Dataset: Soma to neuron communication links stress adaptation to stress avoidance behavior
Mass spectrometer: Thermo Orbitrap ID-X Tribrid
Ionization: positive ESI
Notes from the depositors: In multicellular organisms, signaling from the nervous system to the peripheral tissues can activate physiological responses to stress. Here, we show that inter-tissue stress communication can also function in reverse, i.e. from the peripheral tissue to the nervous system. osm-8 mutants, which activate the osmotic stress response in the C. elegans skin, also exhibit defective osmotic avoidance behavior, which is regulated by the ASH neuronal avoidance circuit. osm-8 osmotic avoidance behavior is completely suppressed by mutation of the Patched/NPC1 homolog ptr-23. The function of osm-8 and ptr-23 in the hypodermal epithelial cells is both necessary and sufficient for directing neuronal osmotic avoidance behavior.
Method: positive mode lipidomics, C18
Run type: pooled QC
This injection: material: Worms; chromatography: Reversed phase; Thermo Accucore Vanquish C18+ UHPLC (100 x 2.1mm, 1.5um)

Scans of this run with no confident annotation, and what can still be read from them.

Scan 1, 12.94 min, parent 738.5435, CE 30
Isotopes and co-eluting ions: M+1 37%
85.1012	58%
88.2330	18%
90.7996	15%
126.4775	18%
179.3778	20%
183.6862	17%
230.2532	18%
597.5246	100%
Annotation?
Ion formula probably C42H77NO7P+.
Peak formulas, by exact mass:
  85.1012: C6H13+
  597.5246: C40H69O3+

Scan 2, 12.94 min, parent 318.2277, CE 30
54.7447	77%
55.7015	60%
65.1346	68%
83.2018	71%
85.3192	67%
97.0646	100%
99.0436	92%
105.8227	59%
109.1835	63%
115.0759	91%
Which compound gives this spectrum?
Ion formula probably C16H32NO5+. Some main peaks are unassigned, so the spectrum may be mixed. The spectrum may be mixed.

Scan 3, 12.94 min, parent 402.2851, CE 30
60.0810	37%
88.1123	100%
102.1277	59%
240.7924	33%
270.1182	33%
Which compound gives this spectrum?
Ion formula probably C21H40NO6+. This scan alone may not settle the call. The spectrum may be mixed.
Peak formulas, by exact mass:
  60.0810: C3H10N+
  88.1123: C5H14N+
  102.1277: C6H16N+

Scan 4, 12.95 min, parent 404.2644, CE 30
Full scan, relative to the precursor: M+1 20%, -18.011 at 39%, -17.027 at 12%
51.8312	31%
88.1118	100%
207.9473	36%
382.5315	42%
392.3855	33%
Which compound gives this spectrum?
Ion formula probably C20H38NO7+. This scan alone may not settle the call. Some main peaks are unassigned, so the spectrum may be mixed.

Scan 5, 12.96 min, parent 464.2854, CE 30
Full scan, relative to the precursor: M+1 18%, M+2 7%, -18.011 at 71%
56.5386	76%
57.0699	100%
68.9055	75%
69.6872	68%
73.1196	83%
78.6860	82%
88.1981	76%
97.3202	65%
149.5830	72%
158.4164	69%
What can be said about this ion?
Ion formula probably C22H42NO9+. This ion alone may not settle the call. Some main peaks are unassigned, so the spectrum may be mixed.

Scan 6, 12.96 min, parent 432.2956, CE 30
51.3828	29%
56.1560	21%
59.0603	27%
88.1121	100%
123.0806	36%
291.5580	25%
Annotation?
Ion formula probably C22H42NO7+. This scan alone may not settle the call. The spectrum may be mixed.
Peak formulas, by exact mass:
  88.1121: C5H14N+
  123.0806: C8H11O+

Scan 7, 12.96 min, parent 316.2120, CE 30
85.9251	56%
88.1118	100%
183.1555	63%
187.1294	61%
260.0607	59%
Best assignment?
Ion formula probably C16H30NO5+. Some main peaks are unassigned, so the spectrum may be mixed. The spectrum may be mixed.

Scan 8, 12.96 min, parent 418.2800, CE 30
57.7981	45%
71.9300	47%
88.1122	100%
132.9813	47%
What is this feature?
Ion formula probably C21H40NO7+. This ion alone may not settle the call. Some main peaks are unassigned, so the spectrum may be mixed. The spectrum may be mixed.

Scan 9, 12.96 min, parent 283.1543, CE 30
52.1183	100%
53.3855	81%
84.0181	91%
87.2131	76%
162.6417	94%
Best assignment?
The ion is C15H23O5+. May be an in-source fragment. Some main peaks are unassigned, so the spectrum may be mixed. The spectrum may be mixed.

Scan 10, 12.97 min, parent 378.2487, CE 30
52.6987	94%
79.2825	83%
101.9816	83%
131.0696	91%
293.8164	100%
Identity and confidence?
Ion formula probably C18H36NO7+. This scan alone may not settle the call. Some main peaks are unassigned, so the spectrum may be mixed. The spectrum may be mixed.

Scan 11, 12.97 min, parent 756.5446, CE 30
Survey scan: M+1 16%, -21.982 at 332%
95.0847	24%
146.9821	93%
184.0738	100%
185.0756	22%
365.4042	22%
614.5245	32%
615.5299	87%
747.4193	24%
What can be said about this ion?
Ion formula probably C42H77NO8P+. The selected precursor is its M+2 isotope peak.

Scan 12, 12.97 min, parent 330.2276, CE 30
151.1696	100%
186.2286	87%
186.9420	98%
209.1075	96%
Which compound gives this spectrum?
Ion formula probably C17H32NO5+. This scan alone may not settle the call. Some main peaks are unassigned, so the spectrum may be mixed. The spectrum may be mixed.

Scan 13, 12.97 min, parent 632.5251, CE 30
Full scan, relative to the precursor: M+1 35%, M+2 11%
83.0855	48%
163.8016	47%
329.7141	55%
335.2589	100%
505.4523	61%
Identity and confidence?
Ion formula probably C39H70NO5+.

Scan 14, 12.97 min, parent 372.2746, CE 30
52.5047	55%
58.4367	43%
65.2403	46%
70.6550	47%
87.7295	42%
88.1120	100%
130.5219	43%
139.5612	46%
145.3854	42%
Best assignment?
Ion formula probably C20H38NO5+. This scan alone may not settle the call. Some main peaks are unassigned, so the spectrum may be mixed. The spectrum may be mixed.

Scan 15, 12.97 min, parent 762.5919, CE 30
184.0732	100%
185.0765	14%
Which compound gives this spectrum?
Probably PC 34:1, C42H82NO8P, as [M+H]+. The selected precursor is its M+2 isotope peak. The spectrum may be mixed.

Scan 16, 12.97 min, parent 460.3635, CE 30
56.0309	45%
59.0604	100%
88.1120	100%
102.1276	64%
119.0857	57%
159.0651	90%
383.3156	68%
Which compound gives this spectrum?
Ion formula probably C25H50NO6+. The spectrum may be mixed.
Peak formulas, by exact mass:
  119.0857: C9H11+
  159.0651: C7H11O4+
  383.3156: C23H43O4+ (loss of C2H7NO2)

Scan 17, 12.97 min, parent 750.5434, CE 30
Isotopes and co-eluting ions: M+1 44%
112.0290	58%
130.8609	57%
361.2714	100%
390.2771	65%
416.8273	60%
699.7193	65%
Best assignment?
Ion formula probably C43H77NO7P+.

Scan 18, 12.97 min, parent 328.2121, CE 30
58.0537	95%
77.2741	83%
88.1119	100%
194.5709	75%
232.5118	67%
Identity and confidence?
Ion formula probably C17H30NO5+. This ion alone may not settle the call. Some main peaks are unassigned, so the spectrum may be mixed. The spectrum may be mixed.

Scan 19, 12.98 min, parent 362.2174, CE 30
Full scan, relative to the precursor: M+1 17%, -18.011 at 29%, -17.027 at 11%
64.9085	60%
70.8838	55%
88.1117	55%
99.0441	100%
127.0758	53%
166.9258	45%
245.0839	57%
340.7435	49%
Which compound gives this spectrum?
Ion formula probably C17H32NO7+. This scan alone may not settle the call. Some main peaks are unassigned, so the spectrum may be mixed.
